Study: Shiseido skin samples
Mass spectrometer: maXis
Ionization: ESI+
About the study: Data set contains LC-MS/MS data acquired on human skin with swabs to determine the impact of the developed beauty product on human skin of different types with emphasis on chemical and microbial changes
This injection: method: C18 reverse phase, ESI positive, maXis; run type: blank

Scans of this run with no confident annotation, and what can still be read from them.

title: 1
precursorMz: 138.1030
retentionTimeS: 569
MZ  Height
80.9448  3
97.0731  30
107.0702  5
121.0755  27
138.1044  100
Precursor loses NH3 to 121.0755. The ion is C7H12N3+.

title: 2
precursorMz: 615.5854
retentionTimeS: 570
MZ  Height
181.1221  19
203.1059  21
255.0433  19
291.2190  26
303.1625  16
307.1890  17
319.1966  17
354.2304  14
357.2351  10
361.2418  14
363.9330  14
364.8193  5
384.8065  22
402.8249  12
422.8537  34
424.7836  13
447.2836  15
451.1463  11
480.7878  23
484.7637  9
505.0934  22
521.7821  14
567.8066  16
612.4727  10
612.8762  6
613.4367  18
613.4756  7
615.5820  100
Best ion formula, uncertain: C38H76N2NaO2+. Another ion of the same compound would help confirm this. Some main peaks are unassigned, so the spectrum may be mixed.

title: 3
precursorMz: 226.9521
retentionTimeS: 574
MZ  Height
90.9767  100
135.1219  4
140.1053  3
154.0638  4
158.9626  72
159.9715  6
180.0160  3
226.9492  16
Likely inorganic or metal-containing ion.

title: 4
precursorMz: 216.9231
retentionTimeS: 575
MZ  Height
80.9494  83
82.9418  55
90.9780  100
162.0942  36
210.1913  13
Probably not a sample metabolite as such: salt cluster ion, C2O2ClF3Na3+. A better scan would help confirm this.

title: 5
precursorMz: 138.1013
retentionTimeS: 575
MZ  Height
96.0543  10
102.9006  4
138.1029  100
Precursor loses C3H6 to 96.0543. Ion C7H12N3+, likely [M+H]+ of C7H11N3; structure open. A better scan would help confirm this.
Ranked candidates for C7H11N3 [M+H]+: 1-(3,5-dimethylpyrazol-1-yl)ethenamine, C=C(N)n1nc(C)cc1C 0.08; 3-amino-3-ethylpentanedinitrile, CCC(N)(CC#N)CC#N 0.03; something else 0.89

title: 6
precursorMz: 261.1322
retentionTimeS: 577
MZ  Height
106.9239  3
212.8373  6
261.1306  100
The ion is C10H22NaO6+. Another ion of the same compound would help confirm this.

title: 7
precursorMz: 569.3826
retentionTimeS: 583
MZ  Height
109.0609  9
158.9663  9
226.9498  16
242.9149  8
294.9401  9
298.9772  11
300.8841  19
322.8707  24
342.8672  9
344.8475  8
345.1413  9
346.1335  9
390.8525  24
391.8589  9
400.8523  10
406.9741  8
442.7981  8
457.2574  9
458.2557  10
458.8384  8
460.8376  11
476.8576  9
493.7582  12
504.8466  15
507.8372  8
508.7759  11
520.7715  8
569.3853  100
The ion is C33H54NaO6+. Another ion of the same compound would help confirm this. Some main peaks are unassigned, so the spectrum may be mixed.

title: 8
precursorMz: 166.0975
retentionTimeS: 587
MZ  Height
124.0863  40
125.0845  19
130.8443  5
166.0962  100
Precursor loses C2H2O to 124.0863. Ion C8H12N3O+, likely [M+H]+ of C8H11N3O; structure open. A better scan would help confirm this.
Ranked candidates for C8H11N3O [M+H]+: N-(4,6-dimethylpyrimidin-2-yl)acetamide, CC(=O)Nc1nc(C)cc(C)n1 0.31; N-(2,4-diaminophenyl)acetamide, CC(=O)Nc1ccc(N)cc1N 0.04; something else 0.65

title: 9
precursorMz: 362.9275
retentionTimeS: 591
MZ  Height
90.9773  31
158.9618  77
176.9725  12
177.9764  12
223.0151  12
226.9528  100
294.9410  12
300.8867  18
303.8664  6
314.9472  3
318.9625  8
Likely inorganic or metal-containing ion.

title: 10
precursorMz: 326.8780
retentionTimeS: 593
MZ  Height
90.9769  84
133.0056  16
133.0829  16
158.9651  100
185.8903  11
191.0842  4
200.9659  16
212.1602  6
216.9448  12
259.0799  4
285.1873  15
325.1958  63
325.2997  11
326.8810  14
Probably not a sample metabolite as such: salt cluster ion, C2H4O4Cl2F3Na3K+. A better scan would help confirm this.

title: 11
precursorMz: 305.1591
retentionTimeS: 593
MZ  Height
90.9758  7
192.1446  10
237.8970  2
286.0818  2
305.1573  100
Best ion formula, uncertain: C12H26NaO7+. Another ion of the same compound would help confirm this.

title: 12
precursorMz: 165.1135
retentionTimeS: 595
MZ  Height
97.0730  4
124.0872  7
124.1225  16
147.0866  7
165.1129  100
The ion is C8H13N4+. A better scan would help confirm this.

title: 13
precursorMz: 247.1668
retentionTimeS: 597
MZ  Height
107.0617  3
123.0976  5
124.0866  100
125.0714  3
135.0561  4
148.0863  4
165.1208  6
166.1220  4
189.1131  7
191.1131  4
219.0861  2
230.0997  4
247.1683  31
Best ion formula, uncertain: C12H19N6+. A better scan would help confirm this.

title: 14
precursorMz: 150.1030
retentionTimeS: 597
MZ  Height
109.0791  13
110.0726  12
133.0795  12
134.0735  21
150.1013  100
The ion is C8H12N3+. A better scan would help confirm this.

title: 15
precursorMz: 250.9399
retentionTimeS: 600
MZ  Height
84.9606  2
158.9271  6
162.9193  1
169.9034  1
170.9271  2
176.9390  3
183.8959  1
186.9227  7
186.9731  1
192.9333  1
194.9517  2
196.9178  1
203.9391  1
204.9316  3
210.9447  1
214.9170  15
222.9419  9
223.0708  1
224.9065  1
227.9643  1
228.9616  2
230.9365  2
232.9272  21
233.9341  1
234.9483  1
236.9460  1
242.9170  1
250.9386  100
Likely inorganic or metal-containing ion.

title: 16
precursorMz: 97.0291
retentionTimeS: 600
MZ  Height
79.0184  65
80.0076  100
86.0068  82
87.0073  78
Precursor loses H2O to 79.0184. Best ion formula, uncertain: C5H5O2+.
